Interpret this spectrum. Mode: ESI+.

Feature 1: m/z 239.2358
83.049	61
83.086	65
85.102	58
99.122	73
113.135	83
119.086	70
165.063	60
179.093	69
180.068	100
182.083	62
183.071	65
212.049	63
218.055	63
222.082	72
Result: Ion formula probably C16H31O+. This scan alone may not settle the call. Much of the strong signal is not assigned to this ion. Retention 2.3 min.

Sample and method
Organism: Homo sapiens
Acquired on: maXis
Material: skin of right hand
Title: Amazon urbanization skin and environmental samples
MassIVE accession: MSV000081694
